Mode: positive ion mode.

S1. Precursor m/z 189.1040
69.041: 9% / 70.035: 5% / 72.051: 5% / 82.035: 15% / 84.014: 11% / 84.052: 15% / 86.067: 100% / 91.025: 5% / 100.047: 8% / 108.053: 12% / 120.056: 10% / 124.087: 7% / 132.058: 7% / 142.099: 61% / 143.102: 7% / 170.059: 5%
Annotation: Formula: undetermined. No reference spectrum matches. Eluted at 0.5 min.

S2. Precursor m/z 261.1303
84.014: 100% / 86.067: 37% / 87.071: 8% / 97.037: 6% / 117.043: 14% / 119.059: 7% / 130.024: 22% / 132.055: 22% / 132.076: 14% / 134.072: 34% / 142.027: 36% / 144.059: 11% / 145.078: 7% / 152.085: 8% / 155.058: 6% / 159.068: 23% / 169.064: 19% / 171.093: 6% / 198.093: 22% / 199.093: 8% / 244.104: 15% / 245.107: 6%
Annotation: Neutral losses: NH3 to 244.104. Formula: undetermined. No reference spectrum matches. Eluted at 1.2 min.

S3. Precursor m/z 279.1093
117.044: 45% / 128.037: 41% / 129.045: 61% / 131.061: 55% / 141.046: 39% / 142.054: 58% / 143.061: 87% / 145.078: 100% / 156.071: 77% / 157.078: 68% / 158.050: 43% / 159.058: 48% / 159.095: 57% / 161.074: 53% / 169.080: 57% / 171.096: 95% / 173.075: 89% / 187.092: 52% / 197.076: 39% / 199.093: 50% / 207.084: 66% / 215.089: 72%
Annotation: Small ions: 131.061 C8H7N2+, 129.045 C8H5N2+. Formula: undetermined. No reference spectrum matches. Eluted at 2.3 min.

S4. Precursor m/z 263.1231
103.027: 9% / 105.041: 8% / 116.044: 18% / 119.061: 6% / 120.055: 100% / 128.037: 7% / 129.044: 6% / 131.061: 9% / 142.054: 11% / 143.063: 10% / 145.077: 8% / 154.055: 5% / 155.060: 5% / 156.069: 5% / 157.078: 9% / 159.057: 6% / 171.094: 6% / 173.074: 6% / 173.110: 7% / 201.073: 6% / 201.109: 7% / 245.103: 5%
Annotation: Small ions: 131.061 C8H7N2+, 120.055 C6H6N3+. Formula: undetermined. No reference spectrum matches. Eluted at 2.4 min.

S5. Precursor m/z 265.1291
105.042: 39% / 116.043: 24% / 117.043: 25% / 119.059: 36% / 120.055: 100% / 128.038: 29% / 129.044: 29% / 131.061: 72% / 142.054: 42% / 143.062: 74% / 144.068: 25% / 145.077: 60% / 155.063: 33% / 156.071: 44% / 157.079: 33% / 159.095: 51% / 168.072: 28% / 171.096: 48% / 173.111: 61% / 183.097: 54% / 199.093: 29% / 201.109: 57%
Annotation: Ion formula probably C12H17N4O3+. This scan alone may not settle the call. Some main peaks are unassigned, so the spectrum may be mixed. Eluted at 2.5 min.

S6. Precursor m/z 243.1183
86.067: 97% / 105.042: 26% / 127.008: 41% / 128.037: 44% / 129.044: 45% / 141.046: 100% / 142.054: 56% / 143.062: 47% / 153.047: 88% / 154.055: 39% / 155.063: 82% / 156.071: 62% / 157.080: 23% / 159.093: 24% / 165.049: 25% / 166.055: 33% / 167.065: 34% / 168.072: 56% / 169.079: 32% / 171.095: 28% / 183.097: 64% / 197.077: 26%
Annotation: Neutral losses: C2H4O2 to 183.097. Formula: undetermined. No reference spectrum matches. Eluted at 2.5 min.

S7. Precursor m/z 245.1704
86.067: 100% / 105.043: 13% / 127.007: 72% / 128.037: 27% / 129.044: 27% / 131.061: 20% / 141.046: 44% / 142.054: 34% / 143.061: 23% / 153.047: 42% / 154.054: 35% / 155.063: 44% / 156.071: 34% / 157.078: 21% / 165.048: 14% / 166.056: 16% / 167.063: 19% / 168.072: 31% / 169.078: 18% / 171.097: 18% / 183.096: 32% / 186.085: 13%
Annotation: Formula: undetermined. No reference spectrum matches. Eluted at 2.5 min.

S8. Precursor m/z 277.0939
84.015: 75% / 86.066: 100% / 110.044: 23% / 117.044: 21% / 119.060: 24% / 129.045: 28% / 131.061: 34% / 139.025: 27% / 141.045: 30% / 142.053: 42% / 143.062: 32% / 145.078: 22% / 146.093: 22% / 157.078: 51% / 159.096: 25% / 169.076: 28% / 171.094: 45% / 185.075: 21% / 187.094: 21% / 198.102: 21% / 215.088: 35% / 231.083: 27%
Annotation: Small ions: 129.045 C8H5N2+, 119.060 C7H7N2+, 117.044 C7H5N2+. Formula: undetermined. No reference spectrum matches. Eluted at 2.6 min.

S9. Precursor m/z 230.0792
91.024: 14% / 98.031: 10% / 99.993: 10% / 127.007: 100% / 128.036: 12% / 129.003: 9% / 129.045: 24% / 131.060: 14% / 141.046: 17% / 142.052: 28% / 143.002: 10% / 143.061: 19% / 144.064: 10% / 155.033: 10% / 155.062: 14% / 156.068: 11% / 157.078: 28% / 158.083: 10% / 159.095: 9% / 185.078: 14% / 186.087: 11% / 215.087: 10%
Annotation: Formula: undetermined. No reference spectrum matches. Eluted at 2.7 min.

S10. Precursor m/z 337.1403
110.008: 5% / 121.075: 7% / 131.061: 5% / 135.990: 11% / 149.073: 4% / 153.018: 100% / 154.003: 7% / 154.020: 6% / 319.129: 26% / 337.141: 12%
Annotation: Neutral losses: H2O to 319.129. Small ions: 121.075 C7H9N2+. Formula: undetermined. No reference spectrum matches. Eluted at 2.8 min.

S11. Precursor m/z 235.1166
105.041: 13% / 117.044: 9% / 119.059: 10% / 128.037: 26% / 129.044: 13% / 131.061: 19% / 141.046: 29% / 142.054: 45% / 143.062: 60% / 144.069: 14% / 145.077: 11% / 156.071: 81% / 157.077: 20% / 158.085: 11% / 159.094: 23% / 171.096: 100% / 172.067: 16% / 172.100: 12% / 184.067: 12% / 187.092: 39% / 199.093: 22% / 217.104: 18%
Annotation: Small ions: 129.044 C8H5N2+, 117.044 C7H5N2+. Formula: undetermined. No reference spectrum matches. Eluted at 2.9 min.

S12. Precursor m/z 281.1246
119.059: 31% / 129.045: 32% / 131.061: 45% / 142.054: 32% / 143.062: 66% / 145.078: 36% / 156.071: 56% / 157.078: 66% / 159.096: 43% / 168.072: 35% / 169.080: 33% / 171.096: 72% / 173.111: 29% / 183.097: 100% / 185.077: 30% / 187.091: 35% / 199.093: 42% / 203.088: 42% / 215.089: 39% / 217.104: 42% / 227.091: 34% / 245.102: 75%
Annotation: Ion formula probably C12H17N4O4+. This scan alone may not settle the call. Some main peaks are unassigned, so the spectrum may be mixed. Eluted at 2.9 min.

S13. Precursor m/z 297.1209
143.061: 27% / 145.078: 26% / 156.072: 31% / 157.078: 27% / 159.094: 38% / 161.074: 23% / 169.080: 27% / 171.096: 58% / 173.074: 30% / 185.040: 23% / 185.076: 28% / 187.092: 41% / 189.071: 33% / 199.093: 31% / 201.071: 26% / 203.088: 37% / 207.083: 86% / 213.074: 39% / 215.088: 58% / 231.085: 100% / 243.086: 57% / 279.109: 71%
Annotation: Ion formula probably C13H13N8O+. Another ion of the same compound would help confirm this. Some main peaks are unassigned, so the spectrum may be mixed. Eluted at 2.9 min.

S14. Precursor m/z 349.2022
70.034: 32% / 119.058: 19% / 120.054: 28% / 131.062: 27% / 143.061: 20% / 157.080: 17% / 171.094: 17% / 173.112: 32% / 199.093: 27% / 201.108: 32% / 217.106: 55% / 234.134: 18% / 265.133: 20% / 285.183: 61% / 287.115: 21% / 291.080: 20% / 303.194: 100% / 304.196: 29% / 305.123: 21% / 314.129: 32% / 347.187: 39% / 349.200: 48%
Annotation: C20H29O5+; most likely C20H28O5 as [M+H]+. No structure assigned. Some main peaks are unassigned, so the spectrum may be mixed. Eluted at 3.0 min.

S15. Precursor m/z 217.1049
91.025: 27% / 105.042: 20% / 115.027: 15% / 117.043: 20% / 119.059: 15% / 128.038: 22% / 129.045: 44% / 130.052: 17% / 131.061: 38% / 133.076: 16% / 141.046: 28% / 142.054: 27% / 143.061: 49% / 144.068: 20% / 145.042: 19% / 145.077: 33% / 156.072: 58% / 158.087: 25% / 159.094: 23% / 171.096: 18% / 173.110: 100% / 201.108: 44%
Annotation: Small ions: 133.076 C8H9N2+. Formula: undetermined. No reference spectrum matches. Eluted at 3.0 min.

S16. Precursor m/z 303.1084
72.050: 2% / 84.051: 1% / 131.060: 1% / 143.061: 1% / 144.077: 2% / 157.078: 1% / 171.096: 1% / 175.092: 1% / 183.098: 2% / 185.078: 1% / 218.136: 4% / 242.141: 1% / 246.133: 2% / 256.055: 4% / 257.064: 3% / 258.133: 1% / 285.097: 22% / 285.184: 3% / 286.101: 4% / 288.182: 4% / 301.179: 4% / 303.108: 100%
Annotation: Neutral losses: H2O to 285.097. Small ions: 131.060 C8H7N2+. Formula: undetermined. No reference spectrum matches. Eluted at 3.1 min.

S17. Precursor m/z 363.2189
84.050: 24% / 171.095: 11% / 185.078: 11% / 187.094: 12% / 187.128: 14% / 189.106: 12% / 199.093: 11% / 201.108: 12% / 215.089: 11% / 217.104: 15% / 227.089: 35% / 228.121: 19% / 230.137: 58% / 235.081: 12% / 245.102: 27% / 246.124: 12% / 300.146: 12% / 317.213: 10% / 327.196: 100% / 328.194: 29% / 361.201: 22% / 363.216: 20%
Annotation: Neutral losses: 2 H2O to 327.196, CH2O2 to 317.213. Formula: undetermined. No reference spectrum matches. Eluted at 3.1 min.

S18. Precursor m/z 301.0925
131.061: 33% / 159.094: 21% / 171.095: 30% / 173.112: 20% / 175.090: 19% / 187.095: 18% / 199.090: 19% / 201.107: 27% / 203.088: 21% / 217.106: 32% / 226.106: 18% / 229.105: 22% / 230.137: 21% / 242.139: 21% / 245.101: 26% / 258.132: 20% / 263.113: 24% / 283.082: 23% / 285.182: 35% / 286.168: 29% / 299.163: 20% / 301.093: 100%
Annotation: Ion formula probably C12H14N4NaO4+. Another ion of the same compound would help confirm this. Eluted at 3.2 min.

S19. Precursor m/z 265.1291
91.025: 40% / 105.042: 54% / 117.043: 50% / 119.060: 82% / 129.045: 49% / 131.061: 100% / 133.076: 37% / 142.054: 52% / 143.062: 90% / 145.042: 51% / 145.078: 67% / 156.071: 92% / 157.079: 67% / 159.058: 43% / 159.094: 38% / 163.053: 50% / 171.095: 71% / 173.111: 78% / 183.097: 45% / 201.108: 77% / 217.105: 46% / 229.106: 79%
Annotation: C12H17N4O3+; most likely C12H16N4O3 as [M+H]+. No structure assigned. Some main peaks are unassigned, so the spectrum may be mixed. Eluted at 3.2 min.

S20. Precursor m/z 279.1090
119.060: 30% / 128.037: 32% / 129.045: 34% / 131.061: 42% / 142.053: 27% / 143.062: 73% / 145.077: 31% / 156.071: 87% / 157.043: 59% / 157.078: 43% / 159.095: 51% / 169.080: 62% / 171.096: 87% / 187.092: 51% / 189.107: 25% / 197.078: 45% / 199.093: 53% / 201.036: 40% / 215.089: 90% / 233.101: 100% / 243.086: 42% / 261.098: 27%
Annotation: Ion formula probably C12H15N4O4+. This scan alone may not settle the call. Some main peaks are unassigned, so the spectrum may be mixed. Eluted at 3.2 min.

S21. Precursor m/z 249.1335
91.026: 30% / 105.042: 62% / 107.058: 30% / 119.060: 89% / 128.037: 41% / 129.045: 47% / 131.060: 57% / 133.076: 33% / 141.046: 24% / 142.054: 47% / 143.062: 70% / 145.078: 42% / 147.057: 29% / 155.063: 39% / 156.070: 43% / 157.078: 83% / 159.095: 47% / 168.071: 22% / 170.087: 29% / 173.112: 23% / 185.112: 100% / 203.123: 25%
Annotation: Small ions: 133.076 C8H9N2+, 131.060 C8H7N2+, 129.045 C8H5N2+, 119.060 C7H7N2+. Formula: undetermined. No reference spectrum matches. Eluted at 3.4 min.

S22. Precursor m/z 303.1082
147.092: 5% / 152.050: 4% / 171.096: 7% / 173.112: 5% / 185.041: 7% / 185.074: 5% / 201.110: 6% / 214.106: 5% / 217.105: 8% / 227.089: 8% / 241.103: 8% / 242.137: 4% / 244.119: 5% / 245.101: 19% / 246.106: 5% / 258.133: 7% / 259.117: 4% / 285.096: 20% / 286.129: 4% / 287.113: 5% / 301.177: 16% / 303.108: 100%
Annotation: Neutral losses: CO2 to 259.117. Small ions: 147.092 C9H11N2+. Formula: undetermined. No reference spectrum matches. Eluted at 3.4 min.

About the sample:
Organism: Lactarius scrobiculatus
MS platform: impact HD
Setting: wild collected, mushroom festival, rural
Material: mushroom fruiting body tissue
Extract: methanol
Project: Mount Pisgah Mushrooms 2019 Samples
Accession: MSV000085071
